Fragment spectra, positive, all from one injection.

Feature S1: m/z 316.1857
strong (>30%): 86.0960 [C5H12N+] 116.0701 [C5H10NO2+] 173.1280 [C8H17N2O2+]
medium (5-30%): 70.0645 [C4H8N+] 201.1228 [C9H17N2O3+]
Call: C14H26N3O5+; most likely C14H25N3O5 as [M+H]+. No structure assigned. RT = 185 s.
Candidates for C14H25N3O5 [M+H]+, with the chance of each: Ser-Ile-Pro, CCC(C)C(NC(=O)C(N)CO)C(=O)N1CCCC1C(=O)O 22%; Ser-Leu-Pro, CC(C)CC(NC(=O)C(N)CO)C(=O)N1CCCC1C(=O)O 17%; other 61%

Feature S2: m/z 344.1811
strong (>30%): 86.0962 [C5H12N+] 116.0704 [C5H10NO2+] 201.1237 [C9H17N2O3+]
medium (5-30%): 70.0651 [C4H8N+] 88.0390 [C3H6NO2+] 141.1023 [C7H13N2O+] 156.1023 [C8H14NO2+] 229.1185 [C10H17N2O4+]
weak (<5%): 184.0972 [C9H14NO3+]
Call: Tentatively Asp-Ile-Pro, CCC(C)C(NC(=O)C(N)CC(=O)O)C(=O)N1CCCC1C(=O)O or a related isomer (C15H25N3O6, [M+H]+). Likely class: Carboxylic acids and derivatives. RT = 201 s.
Candidates for C15H25N3O6 [M+H]+, with the chance of each: Asp-Ile-Pro, CCC(C)C(NC(=O)C(N)CC(=O)O)C(=O)N1CCCC1C(=O)O 57%; Asp-Leu-Pro, CC(C)CC(NC(=O)C(N)CC(=O)O)C(=O)N1CCCC1C(=O)O 5%; other 38%

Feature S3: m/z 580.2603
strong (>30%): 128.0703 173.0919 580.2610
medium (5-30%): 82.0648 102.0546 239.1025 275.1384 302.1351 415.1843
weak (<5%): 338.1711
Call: Low-mass fragments fit 102.0546 C4H8NO2+, 82.0648 C5H8N+. RT = 288 s

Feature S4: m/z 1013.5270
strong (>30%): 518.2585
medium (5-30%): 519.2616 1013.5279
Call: C46H74N10NaO14+; most likely C23H37N5O7 as [2M+Na]+. No structure assigned. Likely class: Polypeptides. This ion alone may not settle the call. RT = 347 s

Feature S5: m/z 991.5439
strong (>30%): 351.2030 496.2765
medium (5-30%): 183.1492 [C10H19N2O+] 266.1135 328.2231 352.2057 379.1976 497.2792
weak (<5%): 267.1165 478.2662
Call: Tentative composition C46H75N10O14+. RT = 348 s

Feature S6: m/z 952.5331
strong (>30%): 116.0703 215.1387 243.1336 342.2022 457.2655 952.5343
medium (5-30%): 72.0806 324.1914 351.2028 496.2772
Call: Low-mass fragments fit 116.0703 C5H10NO2+, 72.0806 C4H10N+. RT = 348 s

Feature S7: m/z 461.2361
strong (>30%): 461.2366 [C21H34N4NaO6+ (precursor)]
medium (5-30%): 70.0648 [C4H8N+] 138.0526 [C5H9NNaO2+] 197.1271 263.1388 265.1153 360.1920 [C19H26N3O4+] 364.1837 [C16H27N3NaO5+]
weak (<5%): 116.0700 [C5H10NO2+]
Call: C21H34N4NaO6+; most likely C21H34N4O6 as [M+Na]+. No structure assigned. This ion alone may not settle the call. RT = 366 s

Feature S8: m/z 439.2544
strong (>30%): 116.0703 [C5H10NO2+]
medium (5-30%): 70.0648 [C4H8N+] 72.0803 [C4H10N+] 86.0961 [C5H12N+] 197.1287 [C10H17N2O2+] 215.1391 [C10H19N2O3+] 324.1918 [C16H26N3O4+]
weak (<5%): 129.0663 183.1490 [C10H19N2O+] 229.1543
Call: C21H35N4O6+; most likely C21H34N4O6 as [M+H]+. No structure assigned. RT = 367 s

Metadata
Species: Ruegeria
Instrument: impact II
Run details: strain: Ofav3-42; medium: agar; extract: Lyophilized
Project: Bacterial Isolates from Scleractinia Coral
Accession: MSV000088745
